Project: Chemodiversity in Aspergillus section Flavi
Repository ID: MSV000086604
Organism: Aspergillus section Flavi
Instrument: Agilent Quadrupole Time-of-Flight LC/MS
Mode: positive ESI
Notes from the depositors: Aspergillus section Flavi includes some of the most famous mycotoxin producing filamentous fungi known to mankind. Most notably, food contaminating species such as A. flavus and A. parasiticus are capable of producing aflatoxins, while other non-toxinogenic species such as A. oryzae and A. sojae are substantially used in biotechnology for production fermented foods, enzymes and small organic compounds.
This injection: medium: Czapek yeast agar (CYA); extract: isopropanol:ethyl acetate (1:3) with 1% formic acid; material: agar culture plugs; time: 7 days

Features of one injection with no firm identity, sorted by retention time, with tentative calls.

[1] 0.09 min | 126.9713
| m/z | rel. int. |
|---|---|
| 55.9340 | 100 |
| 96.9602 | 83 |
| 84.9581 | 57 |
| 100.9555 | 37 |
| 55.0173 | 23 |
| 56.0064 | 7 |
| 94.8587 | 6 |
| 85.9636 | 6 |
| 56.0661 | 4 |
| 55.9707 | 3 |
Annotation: Ion formula probably C3H5Cl2O+. A better scan would help confirm this. Much of the strong signal is not assigned to this ion.

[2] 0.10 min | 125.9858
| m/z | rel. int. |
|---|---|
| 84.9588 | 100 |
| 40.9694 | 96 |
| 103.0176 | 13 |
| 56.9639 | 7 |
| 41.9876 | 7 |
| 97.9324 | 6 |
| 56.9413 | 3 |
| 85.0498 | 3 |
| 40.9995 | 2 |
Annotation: Reads as inorganic or metal-containing ion. Estimated probability 0.80.

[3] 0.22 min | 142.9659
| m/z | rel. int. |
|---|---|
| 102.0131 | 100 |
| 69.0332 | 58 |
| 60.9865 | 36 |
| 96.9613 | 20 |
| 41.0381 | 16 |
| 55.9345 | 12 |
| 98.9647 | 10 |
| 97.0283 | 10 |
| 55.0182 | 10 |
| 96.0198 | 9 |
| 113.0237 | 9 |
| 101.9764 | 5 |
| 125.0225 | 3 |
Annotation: Ion formula probably C3H5Cl2O2+.

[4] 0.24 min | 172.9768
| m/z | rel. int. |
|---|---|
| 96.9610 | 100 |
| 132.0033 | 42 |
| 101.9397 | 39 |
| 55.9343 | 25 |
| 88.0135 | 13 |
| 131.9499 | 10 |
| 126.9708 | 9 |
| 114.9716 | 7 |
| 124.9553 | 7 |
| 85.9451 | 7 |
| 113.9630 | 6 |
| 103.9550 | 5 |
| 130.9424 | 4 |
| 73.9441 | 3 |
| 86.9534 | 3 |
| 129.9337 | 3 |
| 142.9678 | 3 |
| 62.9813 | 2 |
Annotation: Reads as inorganic or metal-containing ion. Estimated probability 0.80.

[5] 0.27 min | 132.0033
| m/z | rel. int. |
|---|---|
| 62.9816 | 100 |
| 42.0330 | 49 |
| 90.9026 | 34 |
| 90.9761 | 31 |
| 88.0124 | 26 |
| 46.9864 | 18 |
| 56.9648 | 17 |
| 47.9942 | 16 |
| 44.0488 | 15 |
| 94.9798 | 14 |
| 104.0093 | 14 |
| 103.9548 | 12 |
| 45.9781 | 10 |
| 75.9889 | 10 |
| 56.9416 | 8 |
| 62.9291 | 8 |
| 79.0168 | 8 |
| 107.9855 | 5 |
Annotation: Reads as inorganic or metal-containing ion. Estimated probability 0.80.

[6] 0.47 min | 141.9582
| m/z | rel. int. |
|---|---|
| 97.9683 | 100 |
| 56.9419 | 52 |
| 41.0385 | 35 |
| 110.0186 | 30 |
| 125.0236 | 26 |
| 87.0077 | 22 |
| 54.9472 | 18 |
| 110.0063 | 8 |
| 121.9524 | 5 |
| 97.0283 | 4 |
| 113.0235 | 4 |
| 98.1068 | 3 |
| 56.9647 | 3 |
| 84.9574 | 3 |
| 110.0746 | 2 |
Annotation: Reads as inorganic or metal-containing ion. A better scan would help confirm this. Estimated probability 0.78.

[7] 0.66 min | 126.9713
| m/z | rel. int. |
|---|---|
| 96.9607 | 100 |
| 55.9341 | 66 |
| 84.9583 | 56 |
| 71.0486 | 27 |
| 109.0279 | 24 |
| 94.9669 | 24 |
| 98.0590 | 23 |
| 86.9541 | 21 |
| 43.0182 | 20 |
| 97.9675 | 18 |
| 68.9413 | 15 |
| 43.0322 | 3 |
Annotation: Ion formula probably C3H5Cl2O+. A better scan would help confirm this. Much of the strong signal is not assigned to this ion.

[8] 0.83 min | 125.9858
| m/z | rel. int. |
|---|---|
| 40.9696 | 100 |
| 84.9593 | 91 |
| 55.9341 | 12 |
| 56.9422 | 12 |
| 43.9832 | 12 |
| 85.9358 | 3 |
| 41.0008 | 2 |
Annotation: Reads as inorganic or metal-containing ion. Estimated probability 0.80.

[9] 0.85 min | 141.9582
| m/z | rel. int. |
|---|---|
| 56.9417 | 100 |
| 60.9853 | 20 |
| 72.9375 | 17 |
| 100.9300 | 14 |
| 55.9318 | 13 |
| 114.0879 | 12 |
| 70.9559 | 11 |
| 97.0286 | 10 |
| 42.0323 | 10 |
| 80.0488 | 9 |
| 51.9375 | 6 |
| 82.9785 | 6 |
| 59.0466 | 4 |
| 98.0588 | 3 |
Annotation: Reads as inorganic or metal-containing ion. Estimated probability 0.80.

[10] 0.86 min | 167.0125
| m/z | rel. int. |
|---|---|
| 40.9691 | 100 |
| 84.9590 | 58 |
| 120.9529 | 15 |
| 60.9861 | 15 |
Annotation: Reads as inorganic or metal-containing ion. Estimated probability 0.80.

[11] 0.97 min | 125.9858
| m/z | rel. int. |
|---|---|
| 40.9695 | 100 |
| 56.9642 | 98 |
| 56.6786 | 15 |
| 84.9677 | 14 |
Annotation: Reads as inorganic or metal-containing ion. A better scan would help confirm this. Estimated probability 0.78.

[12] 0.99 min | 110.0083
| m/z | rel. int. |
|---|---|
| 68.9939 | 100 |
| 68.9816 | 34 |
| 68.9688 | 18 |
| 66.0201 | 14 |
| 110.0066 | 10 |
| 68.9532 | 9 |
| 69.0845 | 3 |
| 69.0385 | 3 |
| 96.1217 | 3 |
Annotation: Ion formula probably CH4NO5+. Much of the strong signal is not assigned to this ion.

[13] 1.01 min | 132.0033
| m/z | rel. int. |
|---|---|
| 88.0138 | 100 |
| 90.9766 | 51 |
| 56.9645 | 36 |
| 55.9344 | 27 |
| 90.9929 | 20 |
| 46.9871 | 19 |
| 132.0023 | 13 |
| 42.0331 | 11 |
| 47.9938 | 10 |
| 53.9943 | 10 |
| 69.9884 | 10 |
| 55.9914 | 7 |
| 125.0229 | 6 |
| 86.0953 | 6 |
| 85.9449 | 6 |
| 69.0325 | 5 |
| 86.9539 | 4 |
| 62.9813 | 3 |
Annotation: Probably not a sample metabolite as such: salt cluster ion, C3H4NO2Na2+. A better scan would help confirm this. Estimated probability 0.95.

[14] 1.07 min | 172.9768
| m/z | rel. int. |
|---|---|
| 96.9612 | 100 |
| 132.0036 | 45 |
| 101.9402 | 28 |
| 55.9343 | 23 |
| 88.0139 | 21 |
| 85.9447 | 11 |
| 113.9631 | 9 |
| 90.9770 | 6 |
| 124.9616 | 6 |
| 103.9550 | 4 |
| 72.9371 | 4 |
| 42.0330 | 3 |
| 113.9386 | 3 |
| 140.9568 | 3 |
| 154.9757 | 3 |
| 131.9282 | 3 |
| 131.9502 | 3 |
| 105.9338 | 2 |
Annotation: Reads as inorganic or metal-containing ion. Estimated probability 0.80.

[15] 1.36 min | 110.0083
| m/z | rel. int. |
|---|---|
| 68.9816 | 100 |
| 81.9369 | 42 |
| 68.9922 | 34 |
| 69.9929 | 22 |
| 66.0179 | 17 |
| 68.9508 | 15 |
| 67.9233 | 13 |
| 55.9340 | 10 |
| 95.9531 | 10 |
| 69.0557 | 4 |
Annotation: Ion formula probably CH4NO5+. Much of the strong signal is not assigned to this ion.

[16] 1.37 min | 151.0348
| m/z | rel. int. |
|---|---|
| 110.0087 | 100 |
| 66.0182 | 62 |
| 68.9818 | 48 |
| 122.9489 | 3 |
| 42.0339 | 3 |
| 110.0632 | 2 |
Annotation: Ion formula probably C3H7N2O5+. Another ion of the same compound would help confirm this. Estimated probability 0.71.
Peak assignments: m/z 110.0087 CH4NO5+ (C2H3N lost)

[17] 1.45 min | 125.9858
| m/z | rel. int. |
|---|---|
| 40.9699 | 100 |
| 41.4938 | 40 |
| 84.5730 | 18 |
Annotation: Reads as inorganic or metal-containing ion. A better scan would help confirm this. Estimated probability 0.78.

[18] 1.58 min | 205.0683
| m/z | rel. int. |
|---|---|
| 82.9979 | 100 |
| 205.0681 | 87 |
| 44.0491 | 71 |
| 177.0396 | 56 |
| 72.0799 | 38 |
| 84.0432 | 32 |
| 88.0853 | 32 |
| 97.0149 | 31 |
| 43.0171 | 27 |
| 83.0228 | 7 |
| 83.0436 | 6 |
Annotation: Ion formula probably C6H14NaO6+. A better scan would help confirm this.

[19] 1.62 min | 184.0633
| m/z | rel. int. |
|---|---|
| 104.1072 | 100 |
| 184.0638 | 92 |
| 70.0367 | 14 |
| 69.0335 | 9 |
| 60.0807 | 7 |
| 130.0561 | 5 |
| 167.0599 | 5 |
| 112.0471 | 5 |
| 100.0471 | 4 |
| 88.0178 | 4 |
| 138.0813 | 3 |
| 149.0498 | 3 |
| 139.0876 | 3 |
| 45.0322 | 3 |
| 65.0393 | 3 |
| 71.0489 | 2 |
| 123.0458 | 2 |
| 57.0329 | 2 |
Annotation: [M+H]+ of C5H13NO4S, probably choline sulfate, C[N+](C)(C)CCOS(=O)(=O)[O-]. Likely class: Organic sulfuric acids and derivatives. A better scan would help confirm this. Estimated probability 0.78.
Peak assignments: m/z 184.0638 precursor | m/z 104.1072 C5H14NO+ choline | m/z 69.0335 C4H5O+ | m/z 60.0807 C3H10N+ protonated trimethylamine
Ranked candidates for C5H13NO4S [M+H]+: choline sulfate, C[N+](C)(C)CCOS(=O)(=O)[O-] (0.78) | not listed (0.22)

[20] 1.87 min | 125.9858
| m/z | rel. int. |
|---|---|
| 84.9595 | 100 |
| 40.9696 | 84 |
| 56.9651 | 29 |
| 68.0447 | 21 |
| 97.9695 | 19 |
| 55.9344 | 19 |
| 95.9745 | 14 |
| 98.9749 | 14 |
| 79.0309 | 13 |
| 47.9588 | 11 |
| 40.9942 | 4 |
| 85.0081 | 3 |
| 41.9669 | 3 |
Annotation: Reads as inorganic or metal-containing ion. Estimated probability 0.80.

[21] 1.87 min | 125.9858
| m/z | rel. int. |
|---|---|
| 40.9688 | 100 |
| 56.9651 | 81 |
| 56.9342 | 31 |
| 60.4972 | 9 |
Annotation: Reads as inorganic or metal-containing ion. A better scan would help confirm this. Estimated probability 0.78.

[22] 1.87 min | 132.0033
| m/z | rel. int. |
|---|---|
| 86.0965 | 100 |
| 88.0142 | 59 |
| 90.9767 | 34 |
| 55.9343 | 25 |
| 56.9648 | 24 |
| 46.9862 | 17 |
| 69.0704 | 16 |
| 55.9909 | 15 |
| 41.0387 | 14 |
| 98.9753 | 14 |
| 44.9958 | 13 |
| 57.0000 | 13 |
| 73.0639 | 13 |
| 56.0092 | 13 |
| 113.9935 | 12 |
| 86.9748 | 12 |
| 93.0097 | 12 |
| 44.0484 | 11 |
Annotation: Probably not a sample metabolite as such: salt cluster ion, C3H4NO2Na2+. A better scan would help confirm this. Estimated probability 0.95.

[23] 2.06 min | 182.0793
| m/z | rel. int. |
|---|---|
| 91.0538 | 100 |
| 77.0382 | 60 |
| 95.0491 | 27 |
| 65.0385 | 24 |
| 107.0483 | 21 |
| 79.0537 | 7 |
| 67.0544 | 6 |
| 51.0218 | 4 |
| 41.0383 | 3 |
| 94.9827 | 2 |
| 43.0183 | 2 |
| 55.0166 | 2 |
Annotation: Losses from the precursor: C2H5NO2 to 107.0483. Small ions: 95.0491 C6H7O+, 91.0538 C7H7+, 79.0537 C6H7+, 77.0382 C6H5+, 67.0544 C5H7+, 65.0385 C5H5+. Formula: undetermined. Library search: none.

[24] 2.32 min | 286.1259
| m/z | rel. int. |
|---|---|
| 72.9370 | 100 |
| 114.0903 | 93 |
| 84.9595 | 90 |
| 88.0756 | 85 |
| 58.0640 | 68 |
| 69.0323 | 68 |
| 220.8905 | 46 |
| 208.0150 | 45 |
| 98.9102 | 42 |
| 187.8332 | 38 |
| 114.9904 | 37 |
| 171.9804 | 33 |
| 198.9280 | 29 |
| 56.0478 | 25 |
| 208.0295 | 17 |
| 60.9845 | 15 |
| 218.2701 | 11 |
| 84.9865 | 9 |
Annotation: Composition C11H21NNaO6+; not identified further. Another ion of the same compound would help confirm this. Much of the strong signal is not assigned to this ion.

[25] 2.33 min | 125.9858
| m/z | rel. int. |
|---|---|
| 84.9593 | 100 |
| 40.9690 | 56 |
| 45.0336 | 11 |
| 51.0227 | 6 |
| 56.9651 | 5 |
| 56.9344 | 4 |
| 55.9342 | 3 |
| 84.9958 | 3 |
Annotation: Reads as inorganic or metal-containing ion. Estimated probability 0.80.
